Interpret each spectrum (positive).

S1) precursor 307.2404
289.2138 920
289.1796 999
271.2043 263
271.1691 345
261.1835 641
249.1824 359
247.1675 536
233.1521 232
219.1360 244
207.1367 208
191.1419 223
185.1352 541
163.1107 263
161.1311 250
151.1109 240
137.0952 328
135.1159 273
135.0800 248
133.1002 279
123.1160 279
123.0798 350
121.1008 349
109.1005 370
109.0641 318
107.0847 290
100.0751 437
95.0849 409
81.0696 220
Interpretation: Small ions: 135.1159 C10H15+, 133.1002 C10H13+, 123.1160 C9H15+, 121.1008 C9H13+, 109.1005 C8H13+, 107.0847 C8H11+, 100.0751 C5H10NO+, 95.0849 C7H11+, 81.0696 C6H9+. No confident formula. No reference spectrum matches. Elutes at 505 s.

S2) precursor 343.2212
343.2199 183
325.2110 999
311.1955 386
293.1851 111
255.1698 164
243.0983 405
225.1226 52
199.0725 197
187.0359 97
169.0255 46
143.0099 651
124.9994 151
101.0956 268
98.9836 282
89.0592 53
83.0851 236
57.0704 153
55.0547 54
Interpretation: Mass differences fit H2O to 325.2110, CH4O to 311.1955. Small ions: 101.0956 C6H13O+, 89.0592 C4H9O2+, 83.0851 C6H11+. No confident formula. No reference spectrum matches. Elutes at 436 s.

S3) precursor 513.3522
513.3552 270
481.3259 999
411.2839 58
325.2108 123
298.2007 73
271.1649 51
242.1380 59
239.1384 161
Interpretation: Mass differences fit CH4O to 481.3259. Tentative formulas, best first: C27H49N2O7+ 0.68. Under C27H49N2O7+: fragment formulas: 481.3259 C26H45N2O6+, 411.2839 C22H39N2O5+, 325.2108 C17H29N2O4+, 298.2007 C16H28NO4+, 271.1649 C13H23N2O4+, 242.1380 C12H20NO4+, 239.1384 C12H19N2O3+. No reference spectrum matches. Elutes at 633 s.

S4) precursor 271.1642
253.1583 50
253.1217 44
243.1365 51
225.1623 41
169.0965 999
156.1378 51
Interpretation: Best ion formula, uncertain: C13H23N2O4+. Elutes at 415 s.
Fragment ions: 169.0965: C8H13N2O2+; 156.1378: C9H18NO+

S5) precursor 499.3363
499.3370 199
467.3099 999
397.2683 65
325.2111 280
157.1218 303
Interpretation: Mass differences fit CH4O to 467.3099. Tentative formulas, best first: C26H47N2O7+ 0.71. Under C26H47N2O7+: fragments: 467.3099 C25H43N2O6+, 397.2683 C21H37N2O5+, 325.2111 C17H29N2O4+, 157.1218 C9H17O2+. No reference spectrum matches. Elutes at 625 s.

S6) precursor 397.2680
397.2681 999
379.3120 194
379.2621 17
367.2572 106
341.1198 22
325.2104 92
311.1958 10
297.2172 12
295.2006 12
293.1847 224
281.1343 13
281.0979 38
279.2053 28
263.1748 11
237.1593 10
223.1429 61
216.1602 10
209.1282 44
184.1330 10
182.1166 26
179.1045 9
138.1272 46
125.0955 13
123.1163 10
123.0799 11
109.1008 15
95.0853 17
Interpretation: Mass differences fit CH2O to 367.2572. Small ions: 138.1272 C9H16N+, 125.0955 C8H13O+, 123.0799 C8H11O+, 109.1008 C8H13+, 95.0853 C7H11+. No confident formula. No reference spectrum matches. Elutes at 537 s.

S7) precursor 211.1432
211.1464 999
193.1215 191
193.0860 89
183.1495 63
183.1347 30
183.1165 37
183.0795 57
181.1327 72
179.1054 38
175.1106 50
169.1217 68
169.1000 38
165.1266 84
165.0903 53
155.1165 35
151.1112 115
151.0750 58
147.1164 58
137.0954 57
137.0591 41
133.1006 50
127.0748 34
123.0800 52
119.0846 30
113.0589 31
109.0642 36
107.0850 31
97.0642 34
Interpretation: Mass differences fit CO to 183.1495, CH2O to 181.1327. Small ions: 169.1217 C10H17O2+, 165.1266 C11H17O+, 151.1112 C10H15O+, 151.0750 C9H11O2+, 137.0954 C9H13O+, 133.1006 C10H13+, 127.0748 C7H11O2+, 123.0800 C8H11O+, 119.0846 C9H11+, 113.0589 C6H9O2+, 109.0642 C7H9O+, 107.0850 C8H11+, 97.0642 C6H9O+. No confident formula. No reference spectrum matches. Elutes at 364 s.

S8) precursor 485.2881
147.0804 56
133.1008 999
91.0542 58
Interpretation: Tentative formulas, best first: C29H41O6+ 0.61. If right, neutral C29H40O6, [M+H]+. Under C29H41O6+: fragment formulas: 147.0804 C10H11O+, 133.1008 C10H13+, 91.0542 C7H7+. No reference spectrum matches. Elutes at 612 s.

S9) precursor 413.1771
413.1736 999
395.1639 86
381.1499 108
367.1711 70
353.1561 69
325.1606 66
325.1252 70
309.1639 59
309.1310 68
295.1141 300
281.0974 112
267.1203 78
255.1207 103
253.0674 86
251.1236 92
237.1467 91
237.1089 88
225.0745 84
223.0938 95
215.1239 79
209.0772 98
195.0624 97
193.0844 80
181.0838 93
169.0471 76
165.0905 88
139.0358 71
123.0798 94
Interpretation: Mass differences fit CH4O to 381.1499, CH2O2 to 367.1711, C6H10O4 to 267.1203, C6H10O5 to 251.1236. Small ions: 165.0905 C10H13O2+, 123.0798 C8H11O+. No confident formula. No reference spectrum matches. Elutes at 341 s.

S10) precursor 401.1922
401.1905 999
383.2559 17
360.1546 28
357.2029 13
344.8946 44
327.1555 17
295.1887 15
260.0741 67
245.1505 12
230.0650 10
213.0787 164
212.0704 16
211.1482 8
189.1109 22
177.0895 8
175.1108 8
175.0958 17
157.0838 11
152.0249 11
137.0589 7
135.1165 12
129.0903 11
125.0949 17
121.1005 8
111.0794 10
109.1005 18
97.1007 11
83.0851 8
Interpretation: Small ions: 135.1165 C10H15+, 129.0903 C7H13O2+, 121.1005 C9H13+, 109.1005 C8H13+, 97.1007 C7H13+. No confident formula. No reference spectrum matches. Elutes at 496 s.

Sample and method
Source given for the study: environmental samples
Mass spectrometer: LTQ Orbitrap Elite
Sample: material: sea spray aerosol on filter
Study: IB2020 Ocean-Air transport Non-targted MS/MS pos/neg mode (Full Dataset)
